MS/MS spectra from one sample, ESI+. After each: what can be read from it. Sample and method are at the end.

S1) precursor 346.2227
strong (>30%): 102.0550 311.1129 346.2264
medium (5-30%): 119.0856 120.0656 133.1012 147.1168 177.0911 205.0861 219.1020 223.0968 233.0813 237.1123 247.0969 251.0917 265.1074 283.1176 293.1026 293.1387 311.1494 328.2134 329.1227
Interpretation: Losses from the precursor: H2O to 328.2134. Low-mass fragments fit 133.1012 C10H13+, 120.0656 C4H10NO3+, 119.0856 C9H11+, 102.0550 C4H8NO2+. No formula scored well. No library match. It comes off at 3.9 min.

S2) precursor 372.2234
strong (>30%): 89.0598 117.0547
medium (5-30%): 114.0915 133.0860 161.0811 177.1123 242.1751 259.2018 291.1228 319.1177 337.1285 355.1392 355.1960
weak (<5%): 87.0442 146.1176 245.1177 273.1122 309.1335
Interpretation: Losses from the precursor: NH3 to 355.1960. Tentatively COC(=O)COCCOCCOCCOCCOCCOCCO or a related isomer (C15H30O9, [M+NH4]+). Class: Carboxylic acids and derivatives. It comes off at 4.0 min.
Structure candidates for C15H30O9 [M+NH4]+, most likely first: COC(=O)COCCOCCOCCOCCOCCOCCO (0.17); O=C(O)CCOCCOCCOCCOCCOCCOCCO (0.04); not listed (0.79)

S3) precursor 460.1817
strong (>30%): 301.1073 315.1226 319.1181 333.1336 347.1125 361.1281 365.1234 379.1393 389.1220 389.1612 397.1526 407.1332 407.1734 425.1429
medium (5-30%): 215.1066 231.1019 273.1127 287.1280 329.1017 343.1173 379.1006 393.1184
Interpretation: C20H30NO11+; most likely C20H26O11 as [M+NH4]+. No structure assigned. It comes off at 4.1 min.

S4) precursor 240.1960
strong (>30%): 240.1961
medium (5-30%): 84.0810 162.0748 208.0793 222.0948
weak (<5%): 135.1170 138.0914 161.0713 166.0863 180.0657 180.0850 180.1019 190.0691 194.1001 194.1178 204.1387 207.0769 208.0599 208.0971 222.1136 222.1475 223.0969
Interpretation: Best ion formula, uncertain: C14H26NO2+. This spectrum alone may not be enough to confirm it. It comes off at 4.1 min.

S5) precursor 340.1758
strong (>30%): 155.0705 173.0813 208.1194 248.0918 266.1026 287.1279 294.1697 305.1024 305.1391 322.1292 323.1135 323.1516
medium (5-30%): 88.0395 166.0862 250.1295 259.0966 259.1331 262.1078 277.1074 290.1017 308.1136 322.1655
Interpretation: Losses from the precursor: H2O to 322.1655, H2O + NH3 to 305.1391, CH2O2 to 294.1697. Low-mass fragments fit 173.0813 C8H13O4+, 155.0705 C8H11O3+, 88.0395 C3H6NO2+. No formula scored well. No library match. It comes off at 4.2 min.

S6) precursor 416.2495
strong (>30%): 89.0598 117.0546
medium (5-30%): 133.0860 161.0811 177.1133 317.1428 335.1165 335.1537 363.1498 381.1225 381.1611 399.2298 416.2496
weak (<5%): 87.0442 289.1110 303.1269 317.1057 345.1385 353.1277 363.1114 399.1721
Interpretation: Assigned ions: 117.0546 C5H9O3+, 89.0598 C4H9O2+. Tentatively COC(=O)COCCOCCOCCOCCOCCOCCOCCO or a related isomer (C17H34O10, [M+NH4]+). Class: Carboxylic acids and derivatives. It comes off at 4.2 min.
Structure candidates for C17H34O10 [M+NH4]+, most likely first: COC(=O)COCCOCCOCCOCCOCCOCCOCCO (0.38); not listed (0.62)

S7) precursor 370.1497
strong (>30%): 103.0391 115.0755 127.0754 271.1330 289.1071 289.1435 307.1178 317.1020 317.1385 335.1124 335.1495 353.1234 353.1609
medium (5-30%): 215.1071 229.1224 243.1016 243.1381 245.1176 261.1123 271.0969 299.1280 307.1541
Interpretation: Losses from the precursor: NH3 to 353.1234, H2O + NH3 to 335.1124. C17H24NO8+; most likely C17H20O8 as [M+NH4]+. No structure assigned. It comes off at 4.2 min.

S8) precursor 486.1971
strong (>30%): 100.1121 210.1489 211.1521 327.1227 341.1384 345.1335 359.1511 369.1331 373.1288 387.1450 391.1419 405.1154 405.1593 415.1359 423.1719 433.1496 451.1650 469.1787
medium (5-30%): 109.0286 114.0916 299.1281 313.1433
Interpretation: Composition C22H32NO11+; not identified further. It comes off at 4.3 min.

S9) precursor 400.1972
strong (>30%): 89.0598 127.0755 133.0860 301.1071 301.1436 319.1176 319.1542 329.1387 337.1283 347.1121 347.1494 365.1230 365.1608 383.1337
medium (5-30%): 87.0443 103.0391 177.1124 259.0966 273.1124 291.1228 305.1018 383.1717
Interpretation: Losses from the precursor: NH3 to 383.1717, H2O + NH3 to 365.1608. C19H30NO8+; most likely C19H26O8 as [M+NH4]+. No structure assigned. A better scan would help confirm this. It comes off at 4.3 min.

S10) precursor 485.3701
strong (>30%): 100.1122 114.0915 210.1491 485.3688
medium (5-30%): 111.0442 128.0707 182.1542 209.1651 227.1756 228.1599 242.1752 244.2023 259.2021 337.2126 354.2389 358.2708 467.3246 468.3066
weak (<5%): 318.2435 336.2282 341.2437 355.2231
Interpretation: C25H49N4O5+; most likely C25H48N4O5 as [M+H]+. No structure assigned. A better scan would help confirm this. It comes off at 4.3 min.

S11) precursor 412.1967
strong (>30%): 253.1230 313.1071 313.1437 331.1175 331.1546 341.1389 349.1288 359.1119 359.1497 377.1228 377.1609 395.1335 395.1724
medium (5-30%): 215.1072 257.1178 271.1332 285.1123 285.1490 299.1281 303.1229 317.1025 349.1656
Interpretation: Losses from the precursor: H2O + NH3 to 377.1609. Fragment formulas: 377.1609 C20H25O7+, 359.1497 C20H23O6+. C20H30NO8+; most likely C20H26O8 as [M+NH4]+. No structure assigned. It comes off at 4.4 min.

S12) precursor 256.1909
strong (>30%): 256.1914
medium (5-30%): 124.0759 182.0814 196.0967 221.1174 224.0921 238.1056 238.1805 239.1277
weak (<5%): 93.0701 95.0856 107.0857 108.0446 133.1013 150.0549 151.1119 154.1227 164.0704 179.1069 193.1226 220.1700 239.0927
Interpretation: Losses from the precursor: H2O to 238.1805, 2 H2O to 220.1700. Assigned ions: 238.1805 C14H24NO2+, 193.1226 C12H17O2+, 133.1013 C10H13+, 124.0759 C7H10NO+. Best ion formula, uncertain: C14H26NO3+. It comes off at 4.4 min.

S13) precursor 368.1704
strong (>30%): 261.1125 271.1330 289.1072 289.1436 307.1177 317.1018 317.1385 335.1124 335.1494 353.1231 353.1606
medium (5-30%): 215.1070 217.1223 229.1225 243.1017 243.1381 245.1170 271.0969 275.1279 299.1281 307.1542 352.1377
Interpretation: Best ion formula, uncertain: C18H26NO7+. It comes off at 4.5 min.

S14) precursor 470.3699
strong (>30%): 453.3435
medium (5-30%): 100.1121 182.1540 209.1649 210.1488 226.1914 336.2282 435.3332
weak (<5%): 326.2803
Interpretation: Losses from the precursor: NH3 to 453.3435, H2O + NH3 to 435.3332. Fragments: 453.3435 C24H45N4O4+, 435.3332 C24H43N4O3+. [M+NH4]+ of C24H44N4O4; best candidate, uncertain: O=C1CCCCC(=O)NCCCCCCNC(=O)CCCCC(=O)NCCCCCCN1. Class: Lactams. It comes off at 4.5 min.
Structure candidates for C24H44N4O4 [M+NH4]+, most likely first: O=C1CCCCC(=O)NCCCCCCNC(=O)CCCCC(=O)NCCCCCCN1 (0.68); not listed (0.32)

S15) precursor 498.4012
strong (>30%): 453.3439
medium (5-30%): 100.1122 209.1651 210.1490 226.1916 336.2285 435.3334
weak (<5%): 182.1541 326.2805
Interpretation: Losses from the precursor: C2H7N to 453.3439. Low-mass fragments fit 100.1122 C6H14N+. No formula scored well. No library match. It comes off at 4.5 min.

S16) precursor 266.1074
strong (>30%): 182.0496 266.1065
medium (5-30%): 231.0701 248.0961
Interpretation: Losses from the precursor: H2O to 248.0961. Peaks explained: 248.0961 C11H14N5S+, 182.0496 C6H8N5S+. [M+H]+ of C11H15N5OS, probably CSc1nc(NCC=C(C)CO)c2[nH]cnc2n1. Class: Imidazopyrimidines. It comes off at 4.6 min.
Structure candidates for C11H15N5OS [M+H]+, most likely first: CSc1nc(NCC=C(C)CO)c2[nH]cnc2n1 (0.80); not listed (0.20)

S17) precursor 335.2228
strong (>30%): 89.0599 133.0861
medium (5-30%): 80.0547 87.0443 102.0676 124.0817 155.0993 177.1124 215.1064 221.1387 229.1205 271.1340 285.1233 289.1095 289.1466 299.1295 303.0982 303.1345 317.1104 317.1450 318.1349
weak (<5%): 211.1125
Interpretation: C20H31O4+; most likely C20H30O4 as [M+H]+. No structure assigned. It comes off at 4.6 min.

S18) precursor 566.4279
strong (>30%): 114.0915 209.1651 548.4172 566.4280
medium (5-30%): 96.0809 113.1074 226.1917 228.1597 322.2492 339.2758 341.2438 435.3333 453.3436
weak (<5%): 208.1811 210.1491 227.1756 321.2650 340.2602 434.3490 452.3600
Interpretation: Losses from the precursor: H2O to 548.4172. Fragment formulas: 548.4172 C30H54N5O4+, 209.1651 C12H21N2O+, 114.0915 C6H12NO+. [M+H]+ of C30H55N5O5; best candidate, uncertain: O=C1CCCCCNC(=O)CCCCCNC(=O)CCCCCNC(=O)CCCCCNC(=O)CCCCCN1. It comes off at 4.7 min.
Structure candidates for C30H55N5O5 [M+H]+, most likely first: O=C1CCCCCNC(=O)CCCCCNC(=O)CCCCCNC(=O)CCCCCNC(=O)CCCCCN1 (0.58); not listed (0.42)

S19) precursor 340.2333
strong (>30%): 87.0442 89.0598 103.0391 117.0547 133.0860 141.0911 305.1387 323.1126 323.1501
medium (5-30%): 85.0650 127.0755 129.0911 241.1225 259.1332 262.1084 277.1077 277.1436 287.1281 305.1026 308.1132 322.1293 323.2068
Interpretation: Losses from the precursor: NH3 to 323.2068. Tentatively C=CCOCCOCCOCCOCCOCCOCCO or a related isomer (C15H30O7, [M+NH4]+). It comes off at 4.7 min.
Structure candidates for C15H30O7 [M+NH4]+, most likely first: C=CCOCCOCCOCCOCCOCCOCCO (0.43); C=C(C)OCCOCCOCCOCCOCCOCCO (0.04); not listed (0.53)

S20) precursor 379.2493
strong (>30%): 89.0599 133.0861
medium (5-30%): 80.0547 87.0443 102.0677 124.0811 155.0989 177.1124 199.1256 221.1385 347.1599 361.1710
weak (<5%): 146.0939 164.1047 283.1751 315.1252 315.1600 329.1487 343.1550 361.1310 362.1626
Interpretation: Best ion formula, uncertain: C22H35O5+. It comes off at 4.8 min.

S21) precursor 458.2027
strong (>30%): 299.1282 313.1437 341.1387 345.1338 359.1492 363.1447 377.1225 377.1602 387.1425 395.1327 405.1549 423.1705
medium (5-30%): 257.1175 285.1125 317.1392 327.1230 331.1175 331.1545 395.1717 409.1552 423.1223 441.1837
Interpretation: C21H32NO10+; most likely C21H28O10 as [M+NH4]+. No structure assigned. It comes off at 4.8 min.

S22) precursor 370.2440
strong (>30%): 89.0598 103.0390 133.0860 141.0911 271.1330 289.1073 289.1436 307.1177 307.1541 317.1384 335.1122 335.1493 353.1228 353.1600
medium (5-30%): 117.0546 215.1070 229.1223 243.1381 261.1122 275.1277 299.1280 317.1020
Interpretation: Assigned ions: 141.0911 C8H13O2+, 133.0860 C6H13O3+, 103.0390 C4H7O3+, 89.0598 C4H9O2+. C16H36NO8+; most likely C16H32O8 as [M+NH4]+. No structure assigned. Much of the strong signal is not assigned to this ion. It comes off at 4.8 min.

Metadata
Source given for the study: Ocean Environmental Samples
Instrument: Q Exactive
Study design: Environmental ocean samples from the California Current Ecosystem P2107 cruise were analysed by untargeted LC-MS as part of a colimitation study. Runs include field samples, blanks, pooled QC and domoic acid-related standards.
Method: Q Exactive
Study: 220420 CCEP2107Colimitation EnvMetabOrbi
